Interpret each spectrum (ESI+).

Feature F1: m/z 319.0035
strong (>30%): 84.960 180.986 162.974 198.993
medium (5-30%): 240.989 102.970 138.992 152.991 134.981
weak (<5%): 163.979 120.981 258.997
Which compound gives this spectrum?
Reads as inorganic or metal-containing ion. Confidence 0.80. Retention 2.2 min.

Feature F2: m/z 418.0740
strong (>30%): 289.028 [C13H9N2O4S+]
medium (5-30%): 418.072 [precursor] 290.031 256.048 228.052 130.049 [C5H8NO3+] 262.018 [C12H8NO4S+] 257.055 [C13H9N2O4+] 88.038 [C3H6NO2+] 229.036 243.023 84.043 [C4H6NO+]
weak (<5%): 313.030 [C15H9N2O4S+] 261.033 [C12H9N2O3S+]
Identity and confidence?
[M+H]+ of C18H15N3O7S; best candidate, uncertain: Grixazone b, CC(=O)NC(CSc1c2nc3cc(C(=O)O)ccc3oc-2cc(=O)c1N)C(=O)O. Confidence 0.53. Retention 2.3 min.
Ranked candidates for C18H15N3O7S [M+H]+: Grixazone b, CC(=O)NC(CSc1c2nc3cc(C(=O)O)ccc3oc-2cc(=O)c1N)C(=O)O: 53%; other: 47%

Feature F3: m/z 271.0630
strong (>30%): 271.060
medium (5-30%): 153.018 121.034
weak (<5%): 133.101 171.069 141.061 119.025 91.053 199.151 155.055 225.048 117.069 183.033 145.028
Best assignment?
Best ion formula, uncertain: C15H11O5+. A better scan would help confirm this. Retention 2.8 min.

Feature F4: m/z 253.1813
strong (>30%): 143.106 [C8H15O2+] 125.096 [C8H13O+] 147.117 [C11H15+] 107.087 [C8H11+] 119.084 [C9H11+]
medium (5-30%): 217.157 [C15H21O+ (loss of 2 H2O)] 105.070 [C8H9+] 175.113 [C12H15O+ (loss of C3H10O2)] 71.049 [C4H7O+] 165.128 [C11H17O+ (loss of C4H8O2)] 145.100 133.100 [C10H13+] 79.052 [C6H7+] 161.098
Identity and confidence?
Ion C15H25O3+, likely [M+H]+ of C15H24O3; structure open. Confidence 0.77. Retention 2.8 min.

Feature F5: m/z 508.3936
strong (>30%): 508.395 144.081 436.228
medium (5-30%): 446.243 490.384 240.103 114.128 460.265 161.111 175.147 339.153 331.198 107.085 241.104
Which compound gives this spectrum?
Best ion formula, uncertain: C32H50N3O2+. A better scan would help confirm this. Retention 3.3 min.

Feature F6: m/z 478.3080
strong (>30%): 406.256 196.111 [C14H14N+] 209.117 [C12H17O3+] 281.179 212.106 [C14H14NO+] 264.174 [C19H22N+] 265.185 208.112 [C15H14N+]
medium (5-30%): 282.177 336.171 [C20H22N3O2+] 350.243 [C19H32N3O3+] 322.157 [C19H20N3O2+] 354.185 [C20H24N3O3+] 332.227
Identity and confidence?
Ion C29H40N3O3+, likely [M+H]+ of C29H39N3O3; structure open. A better scan would help confirm this. Confidence 0.92. Retention 3.5 min.

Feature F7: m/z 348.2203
strong (>30%): 299.163 [C19H23O3+ (loss of CH7NO)] 253.160 [C18H21O+ (loss of C2H9NO3)] 271.171 [C18H23O2+ (loss of C2H7NO2)] 331.187 [C20H27O4+ (loss of NH3)]
medium (5-30%): 155.086 [C12H11+] 183.117 [C14H15+] 169.102 [C13H13+] 225.166 [C17H21+] 131.087 [C10H11+] 154.074 195.115 239.107 197.133 [C15H17+] 300.163
Best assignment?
Best ion formula, uncertain: C20H30NO4+. Confidence 0.80. Retention 3.9 min.

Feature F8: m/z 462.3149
strong (>30%): 338.187 [C20H24N3O2+] 406.250 [C25H32N3O2+ (loss of C4H8)] 198.127 [C14H16N+] 211.135 266.191 [C19H24N+] 210.128 [C15H16N+]
medium (5-30%): 270.124 [C15H16N3O2+] 334.254 [C24H32N+] 155.073 264.176 [C19H22N+] 130.065 [C9H8N+ indolylmethyl (quinolinium)] 407.255 278.191 [C20H24N+] 339.190
Which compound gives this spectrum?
Likely echinulin, C=CC(C)(C)c1[nH]c2c(CC=C(C)C)cc(CC=C(C)C)cc2c1CC1N=C(O)C(C)N=C1O (C29H39N3O2, [M+H]+). Class: Carboxylic acids and derivatives. Confidence 0.83. Retention 4.0 min.
Ranked candidates for C29H39N3O2 [M+H]+: echinulin, C=CC(C)(C)c1[nH]c2c(CC=C(C)C)cc(CC=C(C)C)cc2c1CC1N=C(O)C(C)N=C1O: 83%; C=CC(C)(C)c1[nH]c2cc(CC=C(C)C)c(CC=C(C)C)cc2c1CC1NC(=O)C(C)NC1=O: 4%; other: 13%

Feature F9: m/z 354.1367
strong (>30%): 354.136 [precursor] 188.070 [C11H10NO2+] 189.077 [C8H13O5+] 149.058 [C9H9O2+]
medium (5-30%): 207.087 190.082 235.080 293.085 336.125 [C20H18NO4+ (loss of H2O)] 237.064 199.946 206.056 276.069 114.939
What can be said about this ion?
Best ion formula, uncertain: C20H20NO5+. Confidence 0.89. Retention 4.9 min.

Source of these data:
Instrument: Maxis II HD Bruker q-TOF
Material: 3-methyl-6-(2-methylpropyl)piperazine-2,5-dione
Run type: standard
Project: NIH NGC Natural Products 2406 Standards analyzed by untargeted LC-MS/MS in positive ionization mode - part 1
